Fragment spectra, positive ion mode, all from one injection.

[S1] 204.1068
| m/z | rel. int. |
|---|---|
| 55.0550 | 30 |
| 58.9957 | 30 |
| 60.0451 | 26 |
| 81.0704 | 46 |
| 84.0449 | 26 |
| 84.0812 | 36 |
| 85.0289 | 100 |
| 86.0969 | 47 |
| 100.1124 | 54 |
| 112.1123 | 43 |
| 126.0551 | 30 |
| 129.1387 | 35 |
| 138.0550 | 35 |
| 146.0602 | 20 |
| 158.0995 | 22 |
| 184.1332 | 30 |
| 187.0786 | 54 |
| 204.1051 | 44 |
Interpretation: Fragments with one fitting formula: 112.1123 C7H14N+, 100.1124 C6H14N+, 86.0969 C5H12N+, 85.0289 C4H5O2+, 84.0812 C5H10N+, 84.0449 C4H6NO+, 81.0704 C6H9+, 60.0451 C2H6NO+, 55.0550 C4H7+. Possible markers: 86.0969 (leucine or isoleucine immonium), 84.0812 (lysine or pipecolate immonium), 84.0449 (glutamate or glutamine fragment). Observed at 2.4 min.

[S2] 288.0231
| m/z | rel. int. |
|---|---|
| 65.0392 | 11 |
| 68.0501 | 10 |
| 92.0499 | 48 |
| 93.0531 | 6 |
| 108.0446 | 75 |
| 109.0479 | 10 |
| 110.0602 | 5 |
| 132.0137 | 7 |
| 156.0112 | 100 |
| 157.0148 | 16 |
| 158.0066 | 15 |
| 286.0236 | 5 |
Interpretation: Fragments with one fitting formula: 108.0446 C6H6NO+, 68.0501 C4H6N+, 65.0392 C5H5+. Observed at 2.4 min.

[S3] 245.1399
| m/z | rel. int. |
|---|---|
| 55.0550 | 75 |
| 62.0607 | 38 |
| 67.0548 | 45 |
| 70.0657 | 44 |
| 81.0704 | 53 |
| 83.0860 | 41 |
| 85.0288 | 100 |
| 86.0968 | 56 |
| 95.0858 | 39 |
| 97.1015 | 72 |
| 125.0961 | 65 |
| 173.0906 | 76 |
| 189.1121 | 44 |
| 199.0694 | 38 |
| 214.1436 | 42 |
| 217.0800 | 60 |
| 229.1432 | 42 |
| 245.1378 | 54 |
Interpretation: Neutral losses: C6H10O5 to 83.0860. Fragments with one fitting formula: 97.1015 C7H13+, 95.0858 C7H11+, 86.0968 C5H12N+, 85.0288 C4H5O2+, 83.0860 C6H11+, 81.0704 C6H9+, 70.0657 C4H8N+, 67.0548 C5H7+, 62.0607 C2H8NO+, 55.0550 C4H7+. Possible markers: 86.0968 (leucine or isoleucine immonium), 70.0657 (proline immonium). Observed at 2.4 min.

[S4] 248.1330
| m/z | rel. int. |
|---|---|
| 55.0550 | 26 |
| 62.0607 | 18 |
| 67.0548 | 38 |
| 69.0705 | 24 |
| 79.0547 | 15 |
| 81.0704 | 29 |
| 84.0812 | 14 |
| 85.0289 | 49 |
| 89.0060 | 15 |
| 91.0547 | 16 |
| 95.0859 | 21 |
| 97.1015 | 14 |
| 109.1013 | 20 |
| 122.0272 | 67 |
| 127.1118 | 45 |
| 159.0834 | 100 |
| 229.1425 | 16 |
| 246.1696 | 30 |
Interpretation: Fragments with one fitting formula: 127.1118 C8H15O+, 109.1013 C8H13+, 97.1015 C7H13+, 95.0859 C7H11+, 85.0289 C4H5O2+, 84.0812 C5H10N+, 81.0704 C6H9+, 69.0705 C5H9+, 67.0548 C5H7+, 62.0607 C2H8NO+, 55.0550 C4H7+. Observed at 2.4 min.

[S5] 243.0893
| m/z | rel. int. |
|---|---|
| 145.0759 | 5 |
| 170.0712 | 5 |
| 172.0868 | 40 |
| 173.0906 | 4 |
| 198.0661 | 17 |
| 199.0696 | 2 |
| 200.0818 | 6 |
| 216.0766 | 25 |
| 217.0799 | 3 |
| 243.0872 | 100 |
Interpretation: [M+H]+ of C12H10N4O2, probably lumichrome, Cc1cc2nc3[nH]c(=O)[nH]c(=O)c3nc2cc1C. Confidence 0.87. Observed at 2.4 min.
Peak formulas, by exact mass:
- 243.0872: precursor
- 216.0766: C11H10N3O2+ (loss of HCN)
- 200.0818: C11H10N3O+ (loss of HNCO)
- 198.0661: C11H8N3O+ (loss of CH3NO)
- 172.0868: C10H10N3+ (loss of C2HNO2)
- 170.0712: C10H8N3+ (loss of C2H3NO2)
- 145.0759: C9H9N2+ (loss of C3H2N2O2)
Structure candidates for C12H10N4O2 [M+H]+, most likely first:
- lumichrome, Cc1cc2nc3[nH]c(=O)[nH]c(=O)c3nc2cc1C 87%
- none of these 13%

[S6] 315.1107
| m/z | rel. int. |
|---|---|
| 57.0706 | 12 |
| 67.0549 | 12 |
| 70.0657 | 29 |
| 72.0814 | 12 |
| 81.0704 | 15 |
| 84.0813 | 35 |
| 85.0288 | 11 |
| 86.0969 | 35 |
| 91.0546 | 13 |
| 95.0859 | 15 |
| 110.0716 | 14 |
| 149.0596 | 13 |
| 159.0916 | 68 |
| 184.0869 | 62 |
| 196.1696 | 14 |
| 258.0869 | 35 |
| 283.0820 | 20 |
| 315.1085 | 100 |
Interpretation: Fragments with one fitting formula: 159.0916 C10H11N2+, 110.0716 C5H8N3+, 95.0859 C7H11+, 91.0546 C7H7+, 86.0969 C5H12N+, 85.0288 C4H5O2+, 84.0813 C5H10N+, 81.0704 C6H9+, 72.0814 C4H10N+, 70.0657 C4H8N+, 67.0549 C5H7+, 57.0706 C4H9+. Possible markers: 159.0916 (tryptophan immonium), 110.0716 (histidine immonium), 91.0546 (benzyl or tropylium). Observed at 2.4 min.

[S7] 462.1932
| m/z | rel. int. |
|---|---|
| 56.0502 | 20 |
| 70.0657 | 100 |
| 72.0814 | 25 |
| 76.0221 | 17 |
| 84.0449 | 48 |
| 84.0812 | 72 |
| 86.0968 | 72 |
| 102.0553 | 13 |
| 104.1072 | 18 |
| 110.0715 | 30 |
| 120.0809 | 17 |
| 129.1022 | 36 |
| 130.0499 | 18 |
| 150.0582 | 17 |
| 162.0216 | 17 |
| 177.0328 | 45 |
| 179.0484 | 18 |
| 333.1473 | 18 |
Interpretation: Tentative composition C19H32N3O8S+. This scan alone may not settle the call. Confidence 0.77. Observed at 2.4 min.
Peak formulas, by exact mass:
- 333.1473: C14H25N2O5S+
- 179.0484: C5H11N2O3S+
- 177.0328: C5H9N2O3S+
- 150.0582: C5H12NO2S+
- 130.0499: C5H8NO3+
- 129.1022: C6H13N2O+
- 120.0809: C8H10N+
- 110.0715: C5H8N3+
- 104.1072: C5H14NO+
- 102.0553: C4H8NO2+
- 86.0968: C5H12N+
- 84.0812: C5H10N+
- 84.0449: C4H6NO+
- 76.0221: C2H6NS+
- 72.0814: C4H10N+
- 70.0657: C4H8N+
- 56.0502: C3H6N+

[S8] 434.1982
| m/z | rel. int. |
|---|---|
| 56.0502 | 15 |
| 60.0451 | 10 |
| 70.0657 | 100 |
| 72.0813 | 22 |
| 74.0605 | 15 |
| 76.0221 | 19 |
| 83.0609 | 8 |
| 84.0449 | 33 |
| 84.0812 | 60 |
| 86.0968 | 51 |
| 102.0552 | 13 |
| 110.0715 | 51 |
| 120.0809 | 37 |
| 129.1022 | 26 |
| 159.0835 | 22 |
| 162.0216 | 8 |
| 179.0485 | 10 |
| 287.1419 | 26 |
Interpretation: C18H32N3O7S+; most likely C18H31N3O7S as [M+H]+. No structure assigned. This scan alone may not settle the call. Confidence 0.86. Observed at 2.4 min.
Peak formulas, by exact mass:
- 287.1419: C13H23N2O3S+
- 179.0485: C5H11N2O3S+
- 159.0835: C8H15OS+
- 129.1022: C6H13N2O+
- 120.0809: C8H10N+
- 110.0715: C5H8N3+
- 102.0552: C4H8NO2+
- 86.0968: C5H12N+
- 84.0812: C5H10N+
- 84.0449: C4H6NO+
- 83.0609: C4H7N2+
- 76.0221: C2H6NS+
- 74.0605: C3H8NO+
- 72.0813: C4H10N+
- 70.0657: C4H8N+
- 60.0451: C2H6NO+
- 56.0502: C3H6N+
Structure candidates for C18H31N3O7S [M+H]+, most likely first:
- CCCCCC(=O)CCSCC(NC(=O)CCC(N)C(=O)O)C(=O)NCC(=O)O (in silico) 17%
- CCCCCC(CC=O)SCC(NC(=O)CCC(N)C(=O)O)C(=O)NCC(=O)O 3%
- none of these 80%

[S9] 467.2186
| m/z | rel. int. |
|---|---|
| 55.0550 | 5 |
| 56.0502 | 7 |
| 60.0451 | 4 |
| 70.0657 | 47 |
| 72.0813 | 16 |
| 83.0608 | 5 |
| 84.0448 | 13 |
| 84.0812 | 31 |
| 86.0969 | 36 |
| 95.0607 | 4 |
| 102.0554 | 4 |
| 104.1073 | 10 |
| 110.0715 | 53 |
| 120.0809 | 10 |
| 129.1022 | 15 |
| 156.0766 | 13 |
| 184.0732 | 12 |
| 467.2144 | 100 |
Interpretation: Fragments with one fitting formula: 156.0766 C6H10N3O2+, 120.0809 C8H10N+, 110.0715 C5H8N3+, 104.1073 C5H14NO+, 102.0554 C4H8NO2+, 95.0607 C5H7N2+, 86.0969 C5H12N+, 84.0812 C5H10N+, 84.0448 C4H6NO+, 83.0608 C4H7N2+, 72.0813 C4H10N+, 70.0657 C4H8N+, 60.0451 C2H6NO+, 56.0502 C3H6N+, 55.0550 C4H7+. Possible markers: 120.0809 (phenylalanine immonium), 110.0715 (histidine immonium), 104.1073 (choline). Observed at 2.4 min.

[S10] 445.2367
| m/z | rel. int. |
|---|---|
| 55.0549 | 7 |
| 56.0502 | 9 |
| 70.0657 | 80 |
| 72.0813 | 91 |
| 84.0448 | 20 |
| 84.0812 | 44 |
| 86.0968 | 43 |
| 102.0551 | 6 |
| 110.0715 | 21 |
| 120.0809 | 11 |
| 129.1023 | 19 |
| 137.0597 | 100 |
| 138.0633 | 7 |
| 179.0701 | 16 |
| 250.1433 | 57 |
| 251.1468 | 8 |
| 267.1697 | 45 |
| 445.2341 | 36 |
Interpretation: Tentative formulas, best first: C21H37N2O6S+ (score 0.48, explains 95%). Fragments with one fitting formula: 120.0809 C8H10N+, 110.0715 C5H8N3+, 102.0551 C4H8NO2+, 86.0968 C5H12N+, 84.0812 C5H10N+, 84.0448 C4H6NO+, 72.0813 C4H10N+, 70.0657 C4H8N+, 56.0502 C3H6N+, 55.0549 C4H7+. Possible markers: 110.0715 (histidine immonium), 84.0812 (lysine or pipecolate immonium), 84.0448 (glutamate or glutamine fragment). Observed at 2.4 min.

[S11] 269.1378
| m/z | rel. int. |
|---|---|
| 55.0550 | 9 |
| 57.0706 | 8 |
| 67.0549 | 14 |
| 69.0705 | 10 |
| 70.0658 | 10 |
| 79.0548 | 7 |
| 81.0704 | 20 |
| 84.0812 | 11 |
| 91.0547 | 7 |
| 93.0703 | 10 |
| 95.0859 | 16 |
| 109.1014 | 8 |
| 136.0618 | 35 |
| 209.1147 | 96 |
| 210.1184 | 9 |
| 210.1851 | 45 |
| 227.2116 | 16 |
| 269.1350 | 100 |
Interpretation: Fragments with one fitting formula: 109.1014 C8H13+, 95.0859 C7H11+, 93.0703 C7H9+, 91.0547 C7H7+, 84.0812 C5H10N+, 81.0704 C6H9+, 79.0548 C6H7+, 70.0658 C4H8N+, 69.0705 C5H9+, 67.0549 C5H7+, 57.0706 C4H9+, 55.0550 C4H7+. Observed at 2.4 min.

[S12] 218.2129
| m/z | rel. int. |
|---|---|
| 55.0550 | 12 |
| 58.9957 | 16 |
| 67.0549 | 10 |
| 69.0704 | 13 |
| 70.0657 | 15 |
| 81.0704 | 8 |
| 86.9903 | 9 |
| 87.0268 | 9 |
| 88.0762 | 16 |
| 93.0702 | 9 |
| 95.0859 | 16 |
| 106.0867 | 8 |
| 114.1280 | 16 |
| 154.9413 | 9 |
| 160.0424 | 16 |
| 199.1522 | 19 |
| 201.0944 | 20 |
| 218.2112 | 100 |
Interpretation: Fragments with one fitting formula: 114.1280 C7H16N+, 106.0867 C4H12NO2+, 88.0762 C4H10NO+. Observed at 2.5 min.

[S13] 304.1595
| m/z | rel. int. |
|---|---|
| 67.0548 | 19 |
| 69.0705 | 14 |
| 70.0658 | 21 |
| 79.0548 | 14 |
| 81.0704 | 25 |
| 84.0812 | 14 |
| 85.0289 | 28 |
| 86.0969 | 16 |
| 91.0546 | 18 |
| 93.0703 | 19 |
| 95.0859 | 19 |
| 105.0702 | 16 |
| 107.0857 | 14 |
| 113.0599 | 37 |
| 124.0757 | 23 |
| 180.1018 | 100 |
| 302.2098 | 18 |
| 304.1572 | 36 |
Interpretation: Fragments with one fitting formula: 113.0599 C6H9O2+, 107.0857 C8H11+, 105.0702 C8H9+, 95.0859 C7H11+, 93.0703 C7H9+, 91.0546 C7H7+, 86.0969 C5H12N+, 85.0289 C4H5O2+, 84.0812 C5H10N+, 81.0704 C6H9+, 79.0548 C6H7+, 70.0658 C4H8N+, 69.0705 C5H9+, 67.0548 C5H7+. Possible markers: 91.0546 (benzyl or tropylium), 86.0969 (leucine or isoleucine immonium), 70.0658 (proline immonium). Observed at 2.5 min.

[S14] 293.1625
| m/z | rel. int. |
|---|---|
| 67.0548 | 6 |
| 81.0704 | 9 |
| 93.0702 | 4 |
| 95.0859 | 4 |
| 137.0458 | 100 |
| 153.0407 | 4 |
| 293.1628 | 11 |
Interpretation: Fragments with one fitting formula: 81.0704 C6H9+, 67.0548 C5H7+. Observed at 2.5 min.

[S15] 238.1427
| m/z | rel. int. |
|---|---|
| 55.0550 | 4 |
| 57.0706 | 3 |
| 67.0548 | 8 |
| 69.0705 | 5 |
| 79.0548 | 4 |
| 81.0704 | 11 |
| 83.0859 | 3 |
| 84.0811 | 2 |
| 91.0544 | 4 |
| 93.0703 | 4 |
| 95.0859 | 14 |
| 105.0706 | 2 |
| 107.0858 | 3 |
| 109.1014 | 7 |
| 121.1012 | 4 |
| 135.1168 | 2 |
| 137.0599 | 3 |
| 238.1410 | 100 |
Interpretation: Neutral losses: C5H7NO3 to 109.1014. Fragments with one fitting formula: 135.1168 C10H15+, 121.1012 C9H13+, 109.1014 C8H13+, 107.0858 C8H11+, 105.0706 C8H9+, 95.0859 C7H11+, 93.0703 C7H9+, 91.0544 C7H7+, 84.0811 C5H10N+, 83.0859 C6H11+, 81.0704 C6H9+, 79.0548 C6H7+, 69.0705 C5H9+, 67.0548 C5H7+, 57.0706 C4H9+, 55.0550 C4H7+. Possible markers: 91.0544 (benzyl or tropylium), 84.0811 (lysine or pipecolate immonium). Observed at 2.5 min.

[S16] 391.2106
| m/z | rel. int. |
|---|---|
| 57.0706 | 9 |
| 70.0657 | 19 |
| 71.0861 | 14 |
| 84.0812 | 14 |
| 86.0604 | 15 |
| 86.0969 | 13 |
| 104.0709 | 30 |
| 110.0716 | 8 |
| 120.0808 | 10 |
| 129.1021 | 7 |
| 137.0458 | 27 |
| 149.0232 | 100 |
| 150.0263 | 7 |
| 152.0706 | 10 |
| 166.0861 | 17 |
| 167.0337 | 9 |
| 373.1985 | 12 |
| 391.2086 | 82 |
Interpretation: Fragments with one fitting formula: 120.0808 C8H10N+, 110.0716 C5H8N3+, 104.0709 C4H10NO2+, 86.0969 C5H12N+, 86.0604 C4H8NO+, 84.0812 C5H10N+, 71.0861 C5H11+, 70.0657 C4H8N+, 57.0706 C4H9+. Possible markers: 70.0657 (proline immonium). Observed at 2.5 min.

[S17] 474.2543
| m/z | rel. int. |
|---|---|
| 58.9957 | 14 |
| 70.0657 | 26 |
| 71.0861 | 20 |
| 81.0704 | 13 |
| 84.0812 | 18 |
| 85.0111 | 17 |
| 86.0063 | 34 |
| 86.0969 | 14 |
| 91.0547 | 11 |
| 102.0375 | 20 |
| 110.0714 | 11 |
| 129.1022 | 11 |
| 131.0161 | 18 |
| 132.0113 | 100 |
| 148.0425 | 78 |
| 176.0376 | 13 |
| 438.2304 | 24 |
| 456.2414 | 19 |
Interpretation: C23H40NO7S+; most likely C23H39NO7S as [M+H]+. No structure assigned. Confidence 0.72. Observed at 2.5 min.
Peak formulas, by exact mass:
- 456.2414: C23H38NO6S+ (loss of H2O)
- 438.2304: C23H36NO5S+ (loss of 2 H2O)
- 176.0376: C6H10NO3S+
- 148.0425: C5H10NO2S+
- 132.0113: C4H6NO2S+
- 131.0161: C5H7O2S+
- 102.0375: C4H8NS+
- 91.0547: C7H7+
- 86.0969: C5H12N+
- 86.0063: C3H4NS+
- 85.0111: C4H5S+
- 84.0812: C5H10N+
- 81.0704: C6H9+
- 71.0861: C5H11+
- 70.0657: C4H8N+
- 58.9957: C2H3S+

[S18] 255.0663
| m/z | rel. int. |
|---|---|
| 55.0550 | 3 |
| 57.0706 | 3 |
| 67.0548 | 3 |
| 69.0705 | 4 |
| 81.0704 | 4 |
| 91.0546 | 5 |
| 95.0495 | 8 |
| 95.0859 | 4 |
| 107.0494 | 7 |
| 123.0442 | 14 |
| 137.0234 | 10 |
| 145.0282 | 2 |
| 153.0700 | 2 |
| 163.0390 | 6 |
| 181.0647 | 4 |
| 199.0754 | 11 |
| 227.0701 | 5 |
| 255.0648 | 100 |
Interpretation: Fragments with one fitting formula: 123.0442 C7H7O2+, 107.0494 C7H7O+, 91.0546 C7H7+, 69.0705 C5H9+, 67.0548 C5H7+, 57.0706 C4H9+, 55.0550 C4H7+. Possible markers: 91.0546 (benzyl or tropylium). Observed at 2.5 min.

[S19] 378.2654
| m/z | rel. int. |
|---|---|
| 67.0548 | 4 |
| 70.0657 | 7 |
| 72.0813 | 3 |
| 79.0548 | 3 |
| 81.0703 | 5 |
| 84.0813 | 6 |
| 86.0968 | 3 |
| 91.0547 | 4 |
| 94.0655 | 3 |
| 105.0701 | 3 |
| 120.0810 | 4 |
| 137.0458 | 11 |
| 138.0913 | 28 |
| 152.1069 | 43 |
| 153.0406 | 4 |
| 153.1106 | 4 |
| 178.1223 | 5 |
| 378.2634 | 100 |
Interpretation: Tentative formulas, best first: C22H36NO4+ (score 0.75, explains 85%). Assuming C22H36NO4+: main product ions: 178.1223 C11H16NO+, 152.1069 C9H14NO+, 138.0913 C8H12NO+, 120.0810 C8H10N+, 105.0701 C8H9+, 94.0655 C6H8N+, 91.0547 C7H7+, 86.0968 C5H12N+, 84.0813 C5H10N+, 81.0703 C6H9+, 79.0548 C6H7+, 72.0813 C4H10N+, 70.0657 C4H8N+, 67.0548 C5H7+. Observed at 2.5 min.

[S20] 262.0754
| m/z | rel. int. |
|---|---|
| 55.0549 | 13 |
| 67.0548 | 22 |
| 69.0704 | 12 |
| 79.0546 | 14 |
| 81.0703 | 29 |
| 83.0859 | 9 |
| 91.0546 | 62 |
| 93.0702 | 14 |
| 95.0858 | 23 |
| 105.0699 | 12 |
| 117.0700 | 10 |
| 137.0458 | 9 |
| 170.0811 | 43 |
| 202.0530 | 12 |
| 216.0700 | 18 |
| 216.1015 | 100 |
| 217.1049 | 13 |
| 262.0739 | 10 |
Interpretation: Tentative composition C10H16NO5S+. This scan alone may not settle the call. Confidence 0.88. Observed at 2.5 min.
Peak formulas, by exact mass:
- 262.0739: precursor
- 216.0700: C9H14NO3S+ (loss of CH2O2)
- 202.0530: C8H12NO3S+ (loss of C2H4O2)
- 170.0811: C8H12NO3+ (loss of C2H4O2S)
- 117.0700: C9H9+
- 105.0699: C8H9+
- 95.0858: C7H11+
- 93.0702: C7H9+
- 91.0546: C7H7+
- 83.0859: C6H11+
- 81.0703: C6H9+
- 79.0546: C6H7+
- 69.0704: C5H9+
- 67.0548: C5H7+
- 55.0549: C4H7+

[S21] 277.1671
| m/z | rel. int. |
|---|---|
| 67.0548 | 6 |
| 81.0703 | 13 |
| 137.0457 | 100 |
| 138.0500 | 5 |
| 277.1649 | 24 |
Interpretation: Fragments with one fitting formula: 81.0703 C6H9+, 67.0548 C5H7+. Observed at 2.5 min.

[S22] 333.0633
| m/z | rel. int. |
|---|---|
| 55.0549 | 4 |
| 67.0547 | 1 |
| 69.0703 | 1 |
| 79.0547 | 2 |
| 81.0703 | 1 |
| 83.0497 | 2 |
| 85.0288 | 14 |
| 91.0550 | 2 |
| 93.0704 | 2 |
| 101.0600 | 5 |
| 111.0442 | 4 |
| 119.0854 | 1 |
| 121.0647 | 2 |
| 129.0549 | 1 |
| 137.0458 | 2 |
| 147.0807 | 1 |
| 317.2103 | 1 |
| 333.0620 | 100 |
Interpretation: Tentative formulas, best first: C13H17O8S+ (score 0.25, explains 85%). Fragments with one fitting formula: 129.0549 C6H9O3+, 119.0854 C9H11+, 111.0442 C6H7O2+, 101.0600 C5H9O2+, 93.0704 C7H9+, 91.0550 C7H7+, 85.0288 C4H5O2+, 83.0497 C5H7O+, 81.0703 C6H9+, 79.0547 C6H7+, 69.0703 C5H9+, 67.0547 C5H7+, 55.0549 C4H7+. Observed at 2.5 min.

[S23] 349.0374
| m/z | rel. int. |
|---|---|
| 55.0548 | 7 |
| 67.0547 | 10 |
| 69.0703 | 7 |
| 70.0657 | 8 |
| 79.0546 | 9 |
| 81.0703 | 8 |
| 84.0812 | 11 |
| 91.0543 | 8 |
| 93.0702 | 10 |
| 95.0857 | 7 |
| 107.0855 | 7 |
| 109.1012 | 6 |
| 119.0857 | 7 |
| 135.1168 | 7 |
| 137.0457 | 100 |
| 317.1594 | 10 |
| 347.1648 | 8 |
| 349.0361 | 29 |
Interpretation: [M+K]+ of C12H14N4O4S, probably Sulfadimethoxine, COc1cc(NS(=O)(=O)c2ccc(N)cc2)nc(OC)n1. This scan alone may not settle the call. Confidence 0.76. Observed at 2.5 min.
Peak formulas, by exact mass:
- 349.0361: precursor
- 137.0457: C5H5N4O+
- 119.0857: C9H11+
- 109.1012: C8H13+
- 107.0855: C8H11+
- 95.0857: C7H11+
- 93.0702: C7H9+
- 91.0543: C7H7+
- 84.0812: C5H10N+
- 81.0703: C6H9+
- 79.0546: C6H7+
- 70.0657: C4H8N+
- 69.0703: C5H9+
- 67.0547: C5H7+
- 55.0548: C4H7+
Structure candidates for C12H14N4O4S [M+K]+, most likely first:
- Sulfadimethoxine, COc1cc(NS(=O)(=O)c2ccc(N)cc2)nc(OC)n1 76%
- none of these 24%

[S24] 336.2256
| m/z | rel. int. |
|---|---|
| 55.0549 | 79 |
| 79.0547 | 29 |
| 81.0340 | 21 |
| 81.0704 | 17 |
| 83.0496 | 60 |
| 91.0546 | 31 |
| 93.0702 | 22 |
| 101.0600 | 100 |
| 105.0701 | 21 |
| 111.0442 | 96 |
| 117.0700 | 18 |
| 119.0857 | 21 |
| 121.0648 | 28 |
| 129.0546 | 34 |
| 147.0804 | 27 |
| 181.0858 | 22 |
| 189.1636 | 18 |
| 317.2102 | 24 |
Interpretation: Tentative composition C20H31O4+. The selected precursor is its M+1 isotope peak. Confidence 0.73. Observed at 2.5 min.

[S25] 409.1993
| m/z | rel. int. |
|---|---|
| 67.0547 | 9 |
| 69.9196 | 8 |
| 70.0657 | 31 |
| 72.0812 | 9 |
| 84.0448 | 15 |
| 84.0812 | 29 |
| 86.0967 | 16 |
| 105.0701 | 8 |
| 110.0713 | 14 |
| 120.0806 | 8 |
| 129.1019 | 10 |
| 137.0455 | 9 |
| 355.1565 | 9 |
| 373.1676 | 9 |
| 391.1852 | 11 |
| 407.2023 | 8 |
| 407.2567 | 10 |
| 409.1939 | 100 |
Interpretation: Fragments with one fitting formula: 120.0806 C8H10N+, 110.0713 C5H8N3+, 105.0701 C8H9+, 86.0967 C5H12N+, 84.0812 C5H10N+, 84.0448 C4H6NO+, 72.0812 C4H10N+, 70.0657 C4H8N+, 67.0547 C5H7+. Possible markers: 120.0806 (phenylalanine immonium), 110.0713 (histidine immonium), 84.0812 (lysine or pipecolate immonium). Observed at 2.5 min.

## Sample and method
Organism: Mus musculus
Acquired on: Q Exactive Plus
Preparation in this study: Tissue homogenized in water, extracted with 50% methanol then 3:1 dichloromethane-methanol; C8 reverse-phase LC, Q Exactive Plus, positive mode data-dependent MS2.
Intestine segment position: C
Treatment: benznidazole
Material: large intestine tissue
Time: 10 days of treatment
Health: acute Chagas disease (T. cruzi infected)
Dataset: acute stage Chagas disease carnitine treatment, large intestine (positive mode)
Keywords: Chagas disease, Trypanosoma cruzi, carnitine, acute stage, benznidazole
